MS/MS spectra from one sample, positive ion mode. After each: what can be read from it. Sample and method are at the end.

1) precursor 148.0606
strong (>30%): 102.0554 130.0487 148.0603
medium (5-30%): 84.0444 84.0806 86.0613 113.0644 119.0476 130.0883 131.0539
Composition C5H10NO4+; not identified further. This scan alone may not settle the call. Eluted at 0.5 min.

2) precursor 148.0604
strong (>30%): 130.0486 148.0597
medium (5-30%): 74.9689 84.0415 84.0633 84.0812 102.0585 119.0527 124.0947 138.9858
Composition C5H10NO4+; not identified further. This scan alone may not settle the call. Eluted at 0.5 min.

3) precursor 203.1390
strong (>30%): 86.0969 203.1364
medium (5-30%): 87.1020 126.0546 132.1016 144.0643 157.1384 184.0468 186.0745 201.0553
Small ions: 132.1016 C6H14NO2+, 86.0969 C5H12N+. Commonly read as 86.0969 (leucine or isoleucine immonium), though other structures fit. Eluted at 0.5 min.

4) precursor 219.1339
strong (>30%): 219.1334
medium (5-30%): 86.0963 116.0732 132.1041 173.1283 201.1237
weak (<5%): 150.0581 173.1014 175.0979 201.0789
C9H19N2O4+; most likely C9H18N2O4 as [M+H]+. No structure assigned. Eluted at 0.5 min.

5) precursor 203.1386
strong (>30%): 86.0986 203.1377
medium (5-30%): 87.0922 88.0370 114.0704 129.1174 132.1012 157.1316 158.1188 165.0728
C9H19N2O3+; most likely C9H18N2O3 as [M+H]+. No structure assigned. Eluted at 0.5 min.

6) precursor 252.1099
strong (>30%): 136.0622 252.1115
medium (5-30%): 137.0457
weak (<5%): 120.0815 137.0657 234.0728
C10H14N5O3+; most likely C10H13N5O3 as [M+H]+. No structure assigned. This scan alone may not settle the call. Eluted at 0.5 min.
Assigned peaks: 252.1115: C10H14N5O3+ (precursor) | 137.0457: C5H5N4O+ loss of C5H9NO2 | 136.0622: C5H6N5+ loss of C5H8O3 | 120.0815: C8H10N+ loss of C2H4N4O3
Possible structures for C10H13N5O3 [M+H]+ (probability): 0.16 cordycepin, Nc1ncnc2c1ncn2C1OC(CO)CC1O | 0.03 5'-deoxyadenosine, CC1OC(n2cnc3c(N)ncnc32)C(O)C1O | 0.81 none of these

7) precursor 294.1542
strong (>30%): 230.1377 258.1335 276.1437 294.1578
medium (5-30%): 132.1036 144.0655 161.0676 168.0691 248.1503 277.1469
C12H24NO7+; most likely C12H23NO7 as [M+H]+. No structure assigned. Eluted at 0.5 min.
Assigned peaks: 294.1578: C12H24NO7+ (precursor) | 276.1437: C12H22NO6+ loss of H2O | 258.1335: C12H20NO5+ loss of 2 H2O | 230.1377: C11H20NO4+ loss of CH2O2 + H2O | 144.0655: C6H10NO3+ loss of C6H14O4

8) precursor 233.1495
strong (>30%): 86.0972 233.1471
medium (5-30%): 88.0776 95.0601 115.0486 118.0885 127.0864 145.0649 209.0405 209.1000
Best ion formula, uncertain: C10H21N2O4+. Eluted at 0.5 min.
Assigned peaks: 233.1471: C10H21N2O4+ (precursor) | 127.0864: C6H11N2O+ loss of C4H10O3 | 95.0601: C5H7N2+ loss of C5H14O4 | 86.0972: C5H12N+ loss of C5H9NO4

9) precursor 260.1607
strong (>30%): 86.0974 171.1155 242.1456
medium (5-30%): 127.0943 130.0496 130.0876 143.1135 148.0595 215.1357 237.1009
Small ions: 130.0496 C5H8NO3+. Eluted at 0.5 min.

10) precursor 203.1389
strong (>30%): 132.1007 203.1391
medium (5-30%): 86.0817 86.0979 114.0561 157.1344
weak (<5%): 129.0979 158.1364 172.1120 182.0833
C9H19N2O3+; most likely C9H18N2O3 as [M+H]+. No structure assigned. Eluted at 0.5 min.

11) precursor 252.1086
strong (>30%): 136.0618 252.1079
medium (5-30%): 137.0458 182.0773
C10H14N5O3+; most likely C10H13N5O3 as [M+H]+. No structure assigned. This scan alone may not settle the call. Eluted at 0.5 min.
Assigned peaks: 252.1079: C10H14N5O3+ (precursor) | 137.0458: C5H5N4O+ loss of C5H9NO2 | 136.0618: C5H6N5+ loss of C5H8O3
Possible structures for C10H13N5O3 [M+H]+ (probability): 0.16 cordycepin, Nc1ncnc2c1ncn2C1OC(CO)CC1O | 0.03 5'-deoxyadenosine, CC1OC(n2cnc3c(N)ncnc32)C(O)C1O | 0.81 none of these

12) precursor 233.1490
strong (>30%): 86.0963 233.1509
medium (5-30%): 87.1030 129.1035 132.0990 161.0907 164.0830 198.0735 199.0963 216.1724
Best ion formula, uncertain: C10H21N2O4+. Eluted at 0.5 min.

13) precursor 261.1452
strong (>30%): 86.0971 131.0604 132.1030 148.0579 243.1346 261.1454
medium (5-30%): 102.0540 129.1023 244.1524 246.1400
Best ion formula, uncertain: C11H21N2O5+. This scan alone may not settle the call. Eluted at 0.5 min.

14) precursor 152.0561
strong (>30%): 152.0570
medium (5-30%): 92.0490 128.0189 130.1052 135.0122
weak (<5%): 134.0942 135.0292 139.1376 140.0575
Composition C5H6N5O+; not identified further. This scan alone may not settle the call. Eluted at 0.5 min.

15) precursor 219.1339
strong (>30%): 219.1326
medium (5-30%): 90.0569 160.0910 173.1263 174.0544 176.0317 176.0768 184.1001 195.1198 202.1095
Best ion formula, uncertain: C9H19N2O4+. Eluted at 0.6 min.

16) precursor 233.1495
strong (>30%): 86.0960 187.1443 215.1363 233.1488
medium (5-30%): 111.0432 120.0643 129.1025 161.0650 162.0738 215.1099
C10H21N2O4+; most likely C10H20N2O4 as [M+H]+. No structure assigned. Eluted at 0.6 min.
Assigned peaks: 233.1488: C10H21N2O4+ (precursor) | 187.1443: C9H19N2O2+ loss of CH2O2 | 129.1025: C6H13N2O+ loss of C4H8O3 | 111.0432: C6H7O2+ loss of C4H14N2O2 | 86.0960: C5H12N+ loss of C5H9NO4

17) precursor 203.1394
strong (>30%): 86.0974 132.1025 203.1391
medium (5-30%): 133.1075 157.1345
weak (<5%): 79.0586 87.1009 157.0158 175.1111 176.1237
C9H19N2O3+; most likely C9H18N2O3 as [M+H]+. No structure assigned. Class: Carboxylic acids and derivatives. Eluted at 0.6 min.
Assigned peaks: 203.1391: C9H19N2O3+ (precursor) | 157.1345: C8H17N2O+ loss of CH2O2 | 132.1025: C6H14NO2+ loss of C3H5NO | 86.0974: C5H12N+ loss of C4H7NO3
Possible structures for C9H18N2O3 [M+H]+ (probability): 0.15 H-Beta-Ala-Leu-OH, CC(C)CC(NC(=O)CCN)C(=O)O | 0.08 Ala-Leu, CC(C)CC(NC(=O)C(C)N)C(=O)O | 0.08 Ala-Ile, CCC(C)C(NC(=O)C(C)N)C(=O)O | 0.69 none of these

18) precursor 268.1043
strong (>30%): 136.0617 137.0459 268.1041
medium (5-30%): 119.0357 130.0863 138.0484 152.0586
Likely Adenosine, Nc1ncnc2c1ncn2C1OC(CO)C(O)C1O (C10H13N5O4, [M+H]+). Eluted at 0.6 min.
Assigned peaks: 268.1041: C10H14N5O4+ (precursor) | 152.0586: C7H8N2O2+• | 137.0459: C5H5N4O+ loss of C5H9NO3 | 136.0617: C5H6N5+ protonated adenine | 130.0863: C6H12NO2+ loss of C4H2N4O2 | 119.0357: C5H3N4+ loss of C5H11NO4
Possible structures for C10H13N5O4 [M+H]+ (probability): 0.76 Adenosine, Nc1ncnc2c1ncn2C1OC(CO)C(O)C1O | 0.24 none of these

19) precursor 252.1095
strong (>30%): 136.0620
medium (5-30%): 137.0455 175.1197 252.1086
Tentatively Deoxyadenosine, Nc1ncnc2c1ncn2C1CC(O)C(CO)O1 (C10H13N5O3, [M+H]+). Eluted at 0.6 min.
Assigned peaks: 252.1086: C10H14N5O3+ (precursor) | 137.0455: C5H5N4O+ loss of C5H9NO2 | 136.0620: C5H6N5+ loss of C5H8O3
Possible structures for C10H13N5O3 [M+H]+ (probability): 0.58 Deoxyadenosine, Nc1ncnc2c1ncn2C1CC(O)C(CO)O1 | 0.04 5'-deoxyadenosine, CC1OC(n2cnc3c(N)ncnc32)C(O)C1O | 0.04 cordycepin, Nc1ncnc2c1ncn2C1OC(CO)CC1O | 0.34 none of these

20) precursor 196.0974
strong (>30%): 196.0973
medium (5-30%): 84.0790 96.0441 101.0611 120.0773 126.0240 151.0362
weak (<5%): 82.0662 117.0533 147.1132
Best ion formula, uncertain: C10H14NO3+. This scan alone may not settle the call. Eluted at 0.6 min.

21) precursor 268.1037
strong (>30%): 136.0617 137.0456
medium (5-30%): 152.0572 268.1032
Tentatively Adenosine, Nc1ncnc2c1ncn2C1OC(CO)C(O)C1O (C10H13N5O4, [M+H]+). Eluted at 0.6 min.
Assigned peaks: 268.1032: C10H14N5O4+ (precursor) | 152.0572: C5H6N5O+ loss of C5H8O3 | 137.0456: C5H5N4O+ loss of C5H9NO3 | 136.0617: C5H6N5+ loss of C5H8O4
Possible structures for C10H13N5O4 [M+H]+ (probability): 0.64 Adenosine, Nc1ncnc2c1ncn2C1OC(CO)C(O)C1O | 0.03 2'-Deoxyguanosine, N=c1nc(O)c2ncn(C3CC(O)C(CO)O3)c2[nH]1 | 0.33 none of these

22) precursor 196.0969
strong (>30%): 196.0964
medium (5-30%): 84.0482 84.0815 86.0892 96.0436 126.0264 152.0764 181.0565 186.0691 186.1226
Best ion formula, uncertain: C10H14NO3+. This scan alone may not settle the call. Eluted at 0.6 min.

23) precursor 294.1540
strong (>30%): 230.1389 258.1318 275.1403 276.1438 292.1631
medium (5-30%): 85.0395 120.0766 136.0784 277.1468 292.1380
Composition C12H24NO7+; not identified further. This scan alone may not settle the call. Eluted at 0.6 min.

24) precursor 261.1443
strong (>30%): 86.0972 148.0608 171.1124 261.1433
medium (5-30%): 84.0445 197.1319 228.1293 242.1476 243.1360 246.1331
C11H21N2O5+; most likely C11H20N2O5 as [M+H]+. No structure assigned. Eluted at 0.6 min.

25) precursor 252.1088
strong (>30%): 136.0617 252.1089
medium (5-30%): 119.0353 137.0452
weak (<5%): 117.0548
Tentatively Deoxyadenosine, Nc1ncnc2c1ncn2C1CC(O)C(CO)O1 (C10H13N5O3, [M+H]+). Eluted at 0.6 min.
Assigned peaks: 252.1089: C10H14N5O3+ (precursor) | 137.0452: C5H5N4O+ loss of C5H9NO2 | 136.0617: C5H6N5+ loss of C5H8O3 | 119.0353: C5H3N4+ loss of C5H11NO3 | 117.0548: C5H9O3+ loss of C5H5N5
Possible structures for C10H13N5O3 [M+H]+ (probability): 0.55 Deoxyadenosine, Nc1ncnc2c1ncn2C1CC(O)C(CO)O1 | 0.05 5'-deoxyadenosine, CC1OC(n2cnc3c(N)ncnc32)C(O)C1O | 0.40 none of these

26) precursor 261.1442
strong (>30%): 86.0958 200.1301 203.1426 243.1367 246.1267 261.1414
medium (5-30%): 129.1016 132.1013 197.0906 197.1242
Mass differences fit C5H7NO3 to 132.1013, C5H8O4 to 129.1016. Eluted at 0.6 min.

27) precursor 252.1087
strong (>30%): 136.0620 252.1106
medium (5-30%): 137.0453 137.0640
Tentatively Deoxyadenosine, Nc1ncnc2c1ncn2C1CC(O)C(CO)O1 (C10H13N5O3, [M+H]+). Eluted at 0.6 min.
Assigned peaks: 252.1106: C10H14N5O3+ (precursor) | 137.0453: C5H5N4O+ loss of C5H9NO2 | 136.0620: C5H6N5+ loss of C5H8O3
Possible structures for C10H13N5O3 [M+H]+ (probability): 0.59 Deoxyadenosine, Nc1ncnc2c1ncn2C1CC(O)C(CO)O1 | 0.04 5'-deoxyadenosine, CC1OC(n2cnc3c(N)ncnc32)C(O)C1O | 0.04 cordycepin, Nc1ncnc2c1ncn2C1OC(CO)CC1O | 0.33 none of these

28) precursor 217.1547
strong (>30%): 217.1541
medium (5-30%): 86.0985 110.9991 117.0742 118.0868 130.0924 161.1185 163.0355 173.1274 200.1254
Best ion formula, uncertain: C10H21N2O3+. This scan alone may not settle the call. Eluted at 0.6 min.

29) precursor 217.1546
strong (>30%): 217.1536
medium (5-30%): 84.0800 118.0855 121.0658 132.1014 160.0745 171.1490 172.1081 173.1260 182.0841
Best ion formula, uncertain: C10H21N2O3+. Eluted at 0.7 min.

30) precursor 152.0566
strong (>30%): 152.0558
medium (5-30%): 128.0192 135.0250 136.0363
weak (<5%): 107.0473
Best ion formula, uncertain: C5H6N5O+. Eluted at 0.7 min.

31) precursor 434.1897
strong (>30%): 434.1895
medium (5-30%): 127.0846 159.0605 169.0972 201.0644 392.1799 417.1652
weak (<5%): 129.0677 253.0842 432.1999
Mass differences fit C2H2O to 392.1799. Small ions: 169.0972 C8H13N2O2+. Eluted at 0.7 min.

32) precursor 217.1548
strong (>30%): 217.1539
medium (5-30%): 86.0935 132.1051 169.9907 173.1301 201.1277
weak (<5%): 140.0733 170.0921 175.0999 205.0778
Best ion formula, uncertain: C10H21N2O3+. This scan alone may not settle the call. Eluted at 0.7 min.

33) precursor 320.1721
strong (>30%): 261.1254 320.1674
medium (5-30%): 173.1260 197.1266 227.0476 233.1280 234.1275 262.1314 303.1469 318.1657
Mass differences fit NH3 to 303.1469. Eluted at 0.7 min.

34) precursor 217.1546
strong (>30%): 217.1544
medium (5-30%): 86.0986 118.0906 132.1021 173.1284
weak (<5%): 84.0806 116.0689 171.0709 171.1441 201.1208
C10H21N2O3+; most likely C10H20N2O3 as [M+H]+. No structure assigned. Eluted at 0.7 min.

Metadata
Organism or sample type: Mus musculus
Mass spectrometer: maXis
Study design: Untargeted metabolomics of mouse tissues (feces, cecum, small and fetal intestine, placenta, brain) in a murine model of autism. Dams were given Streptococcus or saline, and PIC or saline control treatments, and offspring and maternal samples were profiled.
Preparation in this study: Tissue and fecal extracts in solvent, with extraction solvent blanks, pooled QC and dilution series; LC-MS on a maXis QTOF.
Material: cecum
Treatment: saline control
Data set: CalTech murine model autism study
Keywords: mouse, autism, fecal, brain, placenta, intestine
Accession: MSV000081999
